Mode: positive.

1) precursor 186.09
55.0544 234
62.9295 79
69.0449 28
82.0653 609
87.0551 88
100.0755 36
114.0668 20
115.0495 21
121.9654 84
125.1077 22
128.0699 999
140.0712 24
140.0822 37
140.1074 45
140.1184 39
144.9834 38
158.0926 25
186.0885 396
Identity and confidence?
Fragments with one fitting formula: 82.0653 C5H8N+, 55.0544 C4H7+. No confident formula. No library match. tR 9.3 min.

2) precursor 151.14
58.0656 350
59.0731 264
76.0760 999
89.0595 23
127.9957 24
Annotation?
Possibly a dimer of the ion at 76.0760. No confident formula. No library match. tR 9.3 min.

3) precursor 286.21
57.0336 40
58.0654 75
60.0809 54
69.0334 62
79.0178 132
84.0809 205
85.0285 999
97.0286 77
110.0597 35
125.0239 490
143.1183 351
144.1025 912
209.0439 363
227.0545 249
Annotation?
Fragments with one fitting formula: 85.0285 C4H5O2+, 84.0809 C5H10N+, 79.0178 C5H3O+, 69.0334 C4H5O+, 60.0809 C3H10N+, 58.0654 C3H8N+. No confident formula. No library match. tR 9.3 min.

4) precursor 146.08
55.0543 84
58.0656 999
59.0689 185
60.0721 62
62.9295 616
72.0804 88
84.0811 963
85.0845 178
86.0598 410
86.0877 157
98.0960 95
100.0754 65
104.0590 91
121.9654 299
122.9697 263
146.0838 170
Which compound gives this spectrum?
Fragments with one fitting formula: 100.0754 C5H10NO+, 98.0960 C6H12N+, 86.0598 C4H8NO+, 84.0811 C5H10N+, 72.0804 C4H10N+, 55.0543 C4H7+. No confident formula. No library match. tR 9.3 min.

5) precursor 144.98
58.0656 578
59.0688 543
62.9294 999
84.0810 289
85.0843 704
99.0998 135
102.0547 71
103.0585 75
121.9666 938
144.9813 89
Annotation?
Likely inorganic or metal-containing ion. This scan alone may not settle the call. tR 9.3 min.

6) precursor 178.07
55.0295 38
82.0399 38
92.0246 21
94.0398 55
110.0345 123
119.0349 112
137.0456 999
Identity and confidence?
Fragments with one fitting formula: 110.0345 C4H4N3O+, 94.0398 C4H4N3+. No confident formula. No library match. tR 9.3 min.

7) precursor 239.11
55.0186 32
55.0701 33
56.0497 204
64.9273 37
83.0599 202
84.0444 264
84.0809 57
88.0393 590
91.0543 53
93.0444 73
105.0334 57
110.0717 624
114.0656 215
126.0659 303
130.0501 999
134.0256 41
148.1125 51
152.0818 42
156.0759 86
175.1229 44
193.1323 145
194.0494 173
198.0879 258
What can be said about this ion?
Fragments with one fitting formula: 130.0501 C5H8NO3+, 126.0659 C5H8N3O+, 110.0717 C5H8N3+, 91.0543 C7H7+, 88.0393 C3H6NO2+, 84.0809 C5H10N+, 84.0444 C4H6NO+, 83.0599 C4H7N2+, 56.0497 C3H6N+. No confident formula. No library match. tR 9.3 min.

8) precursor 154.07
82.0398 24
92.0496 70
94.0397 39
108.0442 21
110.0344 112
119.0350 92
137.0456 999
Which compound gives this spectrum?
Fragments with one fitting formula: 110.0344 C4H4N3O+, 92.0496 C6H6N+. No confident formula. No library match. tR 9.3 min.

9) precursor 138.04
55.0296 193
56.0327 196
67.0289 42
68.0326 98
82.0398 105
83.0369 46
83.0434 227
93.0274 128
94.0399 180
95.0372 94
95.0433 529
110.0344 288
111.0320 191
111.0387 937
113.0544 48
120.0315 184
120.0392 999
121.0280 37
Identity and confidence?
Fragments with one fitting formula: 110.0344 C4H4N3O+, 94.0399 C4H4N3+, 82.0398 C3H4N3+. No confident formula. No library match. tR 9.3 min.

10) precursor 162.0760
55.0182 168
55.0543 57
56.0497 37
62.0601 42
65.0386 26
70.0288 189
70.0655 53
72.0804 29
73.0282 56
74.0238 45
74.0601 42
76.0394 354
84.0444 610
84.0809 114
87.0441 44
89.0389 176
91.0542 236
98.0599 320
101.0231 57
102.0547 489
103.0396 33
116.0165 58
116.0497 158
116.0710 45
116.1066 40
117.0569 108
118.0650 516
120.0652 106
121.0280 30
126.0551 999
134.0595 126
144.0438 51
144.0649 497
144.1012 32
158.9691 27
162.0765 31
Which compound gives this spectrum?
Fragments with one fitting formula: 120.0652 C4H10NO3+, 102.0547 C4H8NO2+, 101.0231 C4H5O3+, 98.0599 C5H8NO+, 84.0809 C5H10N+, 84.0444 C4H6NO+, 76.0394 C2H6NO2+, 73.0282 C3H5O2+, 70.0655 C4H8N+, 70.0288 C3H4NO+, 55.0543 C4H7+, 55.0182 C3H3O+. No confident formula. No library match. tR 9.3 min.

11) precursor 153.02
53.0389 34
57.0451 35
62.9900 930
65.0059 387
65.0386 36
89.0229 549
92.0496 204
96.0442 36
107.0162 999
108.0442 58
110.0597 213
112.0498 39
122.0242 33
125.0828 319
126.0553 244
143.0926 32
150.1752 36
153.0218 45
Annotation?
Fragments with one fitting formula: 92.0496 C6H6N+, 89.0229 C3H5O3+. No confident formula. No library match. tR 9.4 min.

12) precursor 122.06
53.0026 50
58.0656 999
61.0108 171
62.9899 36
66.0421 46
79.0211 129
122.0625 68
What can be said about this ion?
Fragments with one fitting formula: 58.0656 C3H8N+. No confident formula. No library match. tR 9.4 min.

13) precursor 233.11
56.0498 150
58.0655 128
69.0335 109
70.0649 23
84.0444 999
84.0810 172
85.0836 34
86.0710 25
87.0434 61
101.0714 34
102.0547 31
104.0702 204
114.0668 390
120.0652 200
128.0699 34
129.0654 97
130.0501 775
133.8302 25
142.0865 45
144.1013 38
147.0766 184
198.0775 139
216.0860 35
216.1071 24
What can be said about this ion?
Fragments with one fitting formula: 120.0652 C4H10NO3+, 104.0702 C4H10NO2+, 58.0655 C3H8N+, 56.0498 C3H6N+. No confident formula. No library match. tR 9.4 min.

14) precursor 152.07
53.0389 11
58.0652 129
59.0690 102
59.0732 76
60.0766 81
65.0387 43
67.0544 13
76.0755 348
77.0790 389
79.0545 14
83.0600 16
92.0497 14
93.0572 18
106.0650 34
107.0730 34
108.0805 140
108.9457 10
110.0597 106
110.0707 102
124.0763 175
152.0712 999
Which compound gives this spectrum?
Fragments with one fitting formula: 110.0597 C6H8NO+, 108.0805 C7H10N+, 106.0650 C7H8N+, 76.0755 C3H10NO+, 65.0387 C5H5+, 58.0652 C3H8N+. No confident formula. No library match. tR 9.4 min.

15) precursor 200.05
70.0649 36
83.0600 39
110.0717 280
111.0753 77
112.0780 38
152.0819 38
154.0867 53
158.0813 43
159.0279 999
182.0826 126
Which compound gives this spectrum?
Fragments with one fitting formula: 110.0717 C5H8N3+. No confident formula. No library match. tR 9.4 min.

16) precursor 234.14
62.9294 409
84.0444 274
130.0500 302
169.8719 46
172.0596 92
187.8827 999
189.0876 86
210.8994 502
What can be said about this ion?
No confident formula. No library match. tR 9.4 min.

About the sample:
Species: Homo sapiens
Instrument: Q Exactive
Smoking: NonSmoker
Method: pHILIC, Q Exactive, positive mode MS/MS
Extract: chloroform/methanol/water (1:3:1)
Clinical group: resistant hypertension patients
Material: urine
Data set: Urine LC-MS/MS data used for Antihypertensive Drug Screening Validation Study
